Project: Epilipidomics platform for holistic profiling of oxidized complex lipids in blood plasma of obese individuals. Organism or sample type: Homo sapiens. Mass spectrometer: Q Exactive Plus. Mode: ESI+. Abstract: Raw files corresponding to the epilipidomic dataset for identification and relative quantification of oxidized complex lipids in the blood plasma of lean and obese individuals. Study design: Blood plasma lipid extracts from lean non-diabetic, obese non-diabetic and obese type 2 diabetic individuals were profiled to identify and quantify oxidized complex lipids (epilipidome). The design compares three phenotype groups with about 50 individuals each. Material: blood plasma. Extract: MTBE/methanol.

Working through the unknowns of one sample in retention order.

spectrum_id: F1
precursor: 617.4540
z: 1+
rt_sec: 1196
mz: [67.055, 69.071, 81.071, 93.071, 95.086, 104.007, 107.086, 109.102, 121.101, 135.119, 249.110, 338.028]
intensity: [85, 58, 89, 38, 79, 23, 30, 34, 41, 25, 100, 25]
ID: By mass alone: 109.102 C8H13+, 107.086 C8H11+, 95.086 C7H11+, 93.071 C7H9+, 81.071 C6H9+, 69.071 C5H9+. Formula: undetermined. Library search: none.

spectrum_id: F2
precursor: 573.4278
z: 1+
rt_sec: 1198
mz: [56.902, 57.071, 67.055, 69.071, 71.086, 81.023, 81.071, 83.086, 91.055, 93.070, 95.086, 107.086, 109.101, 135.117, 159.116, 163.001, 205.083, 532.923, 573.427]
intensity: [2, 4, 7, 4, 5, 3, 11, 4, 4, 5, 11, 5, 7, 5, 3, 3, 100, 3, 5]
ann: [null, null, "C5H7+", "C5H9+", "C5H11+", null, "C6H9+", "C6H11+", null, "C7H9+", "C7H11+", "C8H11+", "C8H13+", null, null, null, "C10H14NaO3+", null, "C37H58NaO3+ precursor"]
ID: Tentative composition C37H58NaO3+. Likely class: Steroids and steroid derivatives.

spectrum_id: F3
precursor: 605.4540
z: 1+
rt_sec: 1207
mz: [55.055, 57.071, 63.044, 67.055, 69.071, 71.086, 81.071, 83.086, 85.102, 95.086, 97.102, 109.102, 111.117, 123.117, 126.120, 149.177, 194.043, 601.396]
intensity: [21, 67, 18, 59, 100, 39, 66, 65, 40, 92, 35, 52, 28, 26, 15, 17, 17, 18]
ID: By mass alone: 123.117 C9H15+, 111.117 C8H15+, 109.102 C8H13+, 97.102 C7H13+, 95.086 C7H11+, 85.102 C6H13+, 83.086 C6H11+, 81.071 C6H9+. Formula: undetermined. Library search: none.

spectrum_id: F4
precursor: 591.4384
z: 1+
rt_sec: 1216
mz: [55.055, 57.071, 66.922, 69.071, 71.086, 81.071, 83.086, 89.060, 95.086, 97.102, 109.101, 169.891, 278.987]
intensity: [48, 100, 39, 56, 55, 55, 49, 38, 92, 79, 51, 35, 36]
ann: ["C4H7+", "C4H9+", null, "C5H9+", "C5H11+", "C6H9+", "C6H11+", null, "C7H11+", "C7H13+", "C8H13+", null, null]
ID: Tentative composition C37H60NaO4+. Another ion of the same compound would help confirm this.

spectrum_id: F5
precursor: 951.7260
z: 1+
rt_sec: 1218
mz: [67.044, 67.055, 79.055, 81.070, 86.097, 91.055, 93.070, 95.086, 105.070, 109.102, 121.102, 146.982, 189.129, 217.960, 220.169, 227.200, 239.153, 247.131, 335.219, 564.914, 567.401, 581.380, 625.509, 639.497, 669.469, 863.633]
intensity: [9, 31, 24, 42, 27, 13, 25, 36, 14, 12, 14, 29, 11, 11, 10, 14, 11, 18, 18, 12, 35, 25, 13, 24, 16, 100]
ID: By mass alone: 121.102 C9H13+, 109.102 C8H13+, 105.070 C8H9+, 95.086 C7H11+, 93.070 C7H9+, 91.055 C7H7+, 86.097 C5H12N+, 81.070 C6H9+, 79.055 C6H7+. Often a marker: 86.097 (leucine or isoleucine immonium); isomers are possible. Formula: undetermined. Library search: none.

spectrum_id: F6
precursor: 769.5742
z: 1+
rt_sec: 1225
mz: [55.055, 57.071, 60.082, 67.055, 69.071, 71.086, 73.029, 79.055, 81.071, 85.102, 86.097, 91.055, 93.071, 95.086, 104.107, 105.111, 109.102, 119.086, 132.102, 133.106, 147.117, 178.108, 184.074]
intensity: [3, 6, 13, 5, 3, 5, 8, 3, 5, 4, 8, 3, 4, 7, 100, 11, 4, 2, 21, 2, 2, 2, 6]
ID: By mass alone: 132.102 C6H14NO2+, 104.107 C5H14NO+, 95.086 C7H11+, 86.097 C5H12N+, 73.029 C3H5O2+, 71.086 C5H11+. Often a marker: 104.107 (choline); isomers are possible. Formula: undetermined. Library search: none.

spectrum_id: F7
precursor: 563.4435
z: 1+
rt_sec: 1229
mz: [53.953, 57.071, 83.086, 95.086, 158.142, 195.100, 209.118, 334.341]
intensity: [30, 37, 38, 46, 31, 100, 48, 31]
ann: [null, "C4H9+", "C6H11+", "C7H11+", null, "C9H16NaO3+", "C12H17O3+", null]
ID: Ion C36H60NaO3+, likely [M+Na]+ of C36H60O3; structure open. Likely class: Steroids and steroid derivatives. A better scan would help confirm this.
Structure candidates for C36H60O3 [M+Na]+, most likely first: CC(=O)CCCCCCC(=O)OC1CCC2(C)C(=CCC3C2CCC2(C)C(C(C)CCCC(C)C)CCC32)C1, p=12% | CC(C)CCCC(C)C1CCC2C3CC=C4CC(OC(=O)CCCCCCCC=O)CCC4(C)C3CCC12C, p=11% | something else, p=77%

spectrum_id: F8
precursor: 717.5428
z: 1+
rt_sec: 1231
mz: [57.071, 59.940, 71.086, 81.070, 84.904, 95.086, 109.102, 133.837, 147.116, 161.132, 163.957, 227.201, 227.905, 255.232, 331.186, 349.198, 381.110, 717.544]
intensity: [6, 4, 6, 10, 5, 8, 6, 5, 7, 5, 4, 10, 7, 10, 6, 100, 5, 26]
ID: Tentative composition C45H74NaO5+.
